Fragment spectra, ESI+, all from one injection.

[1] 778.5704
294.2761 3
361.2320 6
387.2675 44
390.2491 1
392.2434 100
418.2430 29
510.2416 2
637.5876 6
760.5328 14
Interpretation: Composition C45H81NO7P+; not identified further. This scan alone may not settle the call. Observed at 1300 s.

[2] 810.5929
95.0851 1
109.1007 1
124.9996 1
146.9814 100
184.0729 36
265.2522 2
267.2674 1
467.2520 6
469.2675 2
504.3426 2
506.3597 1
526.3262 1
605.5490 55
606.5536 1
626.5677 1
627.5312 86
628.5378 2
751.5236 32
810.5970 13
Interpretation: Composition C44H86NNaO8P+; not identified further. This scan alone may not settle the call. Observed at 1309 s.
Peaks:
- m/z 146.9814 C2H5NaO4P+
- m/z 467.2520 C23H41NaO6P+
- m/z 751.5236 C41H77NaO8P+ (C3H9N lost)
- m/z 810.5970 C44H86NNaO8P+ precursor

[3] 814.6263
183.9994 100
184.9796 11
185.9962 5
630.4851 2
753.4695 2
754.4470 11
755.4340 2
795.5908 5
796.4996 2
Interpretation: Tentative composition C46H89NO8P+. This scan alone may not settle the call. Observed at 1311 s.
Peaks:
- m/z 183.9994 C3H7NO6P+

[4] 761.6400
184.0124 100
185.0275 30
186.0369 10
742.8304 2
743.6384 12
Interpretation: Tentative composition C43H88N2O6P+. The selected precursor is its M+2 isotope peak. Observed at 1316 s.

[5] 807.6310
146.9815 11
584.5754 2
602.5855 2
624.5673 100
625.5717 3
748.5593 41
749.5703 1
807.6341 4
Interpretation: A weak lead: SM 40:2;O2, C45H89N2O6P, [M+Na]+. Observed at 1323 s.
Peaks:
- m/z 146.9815 C2H5NaO4P+
- m/z 748.5593 C42H80NNaO6P+ (C3H9N lost)
- m/z 807.6341 C45H89N2NaO6P+ precursor

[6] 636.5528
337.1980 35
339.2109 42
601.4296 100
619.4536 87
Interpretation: Composition C39H74NO5+; not identified further. This scan alone may not settle the call. Some main peaks are unassigned, so the spectrum may be mixed. Observed at 1331 s.

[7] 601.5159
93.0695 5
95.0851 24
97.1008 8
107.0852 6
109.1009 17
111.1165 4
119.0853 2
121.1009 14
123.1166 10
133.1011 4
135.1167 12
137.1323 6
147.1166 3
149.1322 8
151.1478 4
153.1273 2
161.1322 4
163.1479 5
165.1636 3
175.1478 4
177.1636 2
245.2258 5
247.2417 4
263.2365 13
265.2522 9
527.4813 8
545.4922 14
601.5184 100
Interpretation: Tentative composition C39H69O4+. Observed at 1331 s.
Peaks:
- m/z 93.0695 C7H9+
- m/z 95.0851 C7H11+
- m/z 97.1008 C7H13+
- m/z 107.0852 C8H11+
- m/z 109.1009 C8H13+
- m/z 111.1165 C8H15+
- m/z 119.0853 C9H11+
- m/z 121.1009 C9H13+
- m/z 123.1166 C9H15+
- m/z 133.1011 C10H13+
- m/z 135.1167 C10H15+
- m/z 137.1323 C10H17+
- m/z 147.1166 C11H15+
- m/z 149.1322 C11H17+
- m/z 151.1478 C11H19+
- m/z 153.1273 C10H17O+
- m/z 161.1322 C12H17+
- m/z 163.1479 C12H19+
- m/z 165.1636 C12H21+
- m/z 175.1478 C13H19+
- m/z 177.1636 C13H21+
- m/z 245.2258 C18H29+
- m/z 247.2417 C18H31+
- m/z 263.2365 C18H31O+
- m/z 265.2522 C18H33O+
- m/z 527.4813 C36H63O2+ (C3H6O2 lost)
- m/z 545.4922 C36H65O3+ (C3H4O lost)
- m/z 601.5184 C39H69O4+ precursor

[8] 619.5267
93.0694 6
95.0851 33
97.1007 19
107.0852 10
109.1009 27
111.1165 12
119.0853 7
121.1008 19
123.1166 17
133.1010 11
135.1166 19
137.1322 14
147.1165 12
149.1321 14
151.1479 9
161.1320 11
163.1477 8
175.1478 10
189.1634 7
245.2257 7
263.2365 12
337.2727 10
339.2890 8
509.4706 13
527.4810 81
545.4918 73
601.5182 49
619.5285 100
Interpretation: C39H71O5+; most likely C39H70O5 as [M+H]+. No structure assigned. Observed at 1334 s.
Peaks:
- m/z 93.0694 C7H9+
- m/z 95.0851 C7H11+
- m/z 97.1007 C7H13+
- m/z 107.0852 C8H11+
- m/z 109.1009 C8H13+
- m/z 111.1165 C8H15+
- m/z 119.0853 C9H11+
- m/z 121.1008 C9H13+
- m/z 123.1166 C9H15+
- m/z 133.1010 C10H13+
- m/z 135.1166 C10H15+
- m/z 137.1322 C10H17+
- m/z 147.1165 C11H15+
- m/z 149.1321 C11H17+
- m/z 151.1479 C11H19+
- m/z 161.1320 C12H17+
- m/z 163.1477 C12H19+
- m/z 175.1478 C13H19+
- m/z 189.1634 C14H21+
- m/z 245.2257 C18H29+
- m/z 263.2365 C18H31O+
- m/z 337.2727 C21H37O3+
- m/z 339.2890 C21H39O3+
- m/z 509.4706 C36H61O+ (C3H10O4 lost)
- m/z 527.4810 C36H63O2+ (C3H8O3 lost)
- m/z 545.4918 C36H65O3+ (C3H6O2 lost)
- m/z 601.5182 C39H69O4+ (H2O lost)
- m/z 619.5285 C39H71O5+ precursor

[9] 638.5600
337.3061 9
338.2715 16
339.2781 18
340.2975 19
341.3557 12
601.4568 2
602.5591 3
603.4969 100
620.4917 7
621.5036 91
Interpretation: Tentative composition C39H74NO5+. The selected precursor is its M+2 isotope peak. Observed at 1335 s.

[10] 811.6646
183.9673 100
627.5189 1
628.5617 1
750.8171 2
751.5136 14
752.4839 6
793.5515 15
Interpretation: Composition C47H92N2O6P+; not identified further. This ion alone may not settle the call. Observed at 1336 s.

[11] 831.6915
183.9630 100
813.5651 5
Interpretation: C47H96N2O7P+; most likely C47H95N2O7P as [M+H]+. No structure assigned. This scan alone may not settle the call. Observed at 1338 s.
Peaks:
- m/z 183.9630 C2H3NO7P+

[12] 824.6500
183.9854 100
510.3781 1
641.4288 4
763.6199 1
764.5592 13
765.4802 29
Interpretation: Composition C48H91NO7P+; not identified further. This scan alone may not settle the call. Some main peaks are unassigned, so the spectrum may be mixed. Observed at 1343 s.

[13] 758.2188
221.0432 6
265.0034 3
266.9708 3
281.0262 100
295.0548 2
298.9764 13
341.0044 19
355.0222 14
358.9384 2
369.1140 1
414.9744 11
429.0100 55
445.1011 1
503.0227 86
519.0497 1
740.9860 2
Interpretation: Reads as siloxane background ion. This scan alone may not settle the call. Observed at 1346 s.

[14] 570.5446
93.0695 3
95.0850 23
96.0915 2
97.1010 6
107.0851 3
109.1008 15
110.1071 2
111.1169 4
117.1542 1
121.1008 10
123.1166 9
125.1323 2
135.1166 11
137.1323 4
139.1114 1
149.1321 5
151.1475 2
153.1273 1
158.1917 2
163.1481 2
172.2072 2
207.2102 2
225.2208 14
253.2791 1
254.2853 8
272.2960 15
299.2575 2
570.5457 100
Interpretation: Low-mass fragments fit 163.1481 C12H19+, 153.1273 C10H17O+, 151.1475 C11H19+, 149.1321 C11H17+, 139.1114 C9H15O+, 137.1323 C10H17+, 135.1166 C10H15+, 125.1323 C9H17+, 123.1166 C9H15+, 121.1008 C9H13+, 111.1169 C8H15+, 109.1008 C8H13+, 107.0851 C8H11+, 97.1010 C7H13+, 95.0850 C7H11+, 93.0695 C7H9+. Observed at 1348 s.

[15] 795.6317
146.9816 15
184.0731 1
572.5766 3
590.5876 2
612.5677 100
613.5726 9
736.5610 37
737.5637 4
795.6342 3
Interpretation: C44H89N2NaO6P+; most likely C44H89N2O6P as [M+Na]+. No structure assigned. Likely class: Sphingolipids. Observed at 1348 s.
Peaks:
- m/z 146.9816 C2H5NaO4P+
- m/z 736.5610 C41H80NNaO6P+ (C3H9N lost)
- m/z 795.6342 C44H89N2NaO6P+ precursor

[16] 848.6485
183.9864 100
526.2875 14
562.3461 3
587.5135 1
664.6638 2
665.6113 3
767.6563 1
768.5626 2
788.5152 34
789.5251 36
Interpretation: Tentative composition C50H91NO7P+. This scan alone may not settle the call. Observed at 1350 s.

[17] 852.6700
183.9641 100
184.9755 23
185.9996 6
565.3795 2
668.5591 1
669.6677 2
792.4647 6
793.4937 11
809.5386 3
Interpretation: Tentative composition C50H93NO7P+. The selected precursor is its M+2 isotope peak. Observed at 1360 s.

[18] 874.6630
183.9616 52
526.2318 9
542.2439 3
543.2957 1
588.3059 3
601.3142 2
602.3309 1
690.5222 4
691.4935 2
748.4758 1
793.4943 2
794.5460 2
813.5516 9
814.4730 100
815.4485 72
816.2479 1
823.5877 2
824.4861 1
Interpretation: Composition C52H93NO7P+; not identified further. This scan alone may not settle the call. Some main peaks are unassigned, so the spectrum may be mixed. Observed at 1361 s.

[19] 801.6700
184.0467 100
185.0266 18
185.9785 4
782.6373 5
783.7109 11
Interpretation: Tentative composition C46H92N2O6P+. The selected precursor is its M+2 isotope peak. Observed at 1363 s.

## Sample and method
MS platform: LTQ Velos ETD
Study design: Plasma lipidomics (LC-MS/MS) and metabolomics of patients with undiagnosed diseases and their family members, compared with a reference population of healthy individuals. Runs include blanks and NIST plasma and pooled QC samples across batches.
Method: LC-MS/MS lipidomics, positive mode
Run type: pooled QC
Dataset: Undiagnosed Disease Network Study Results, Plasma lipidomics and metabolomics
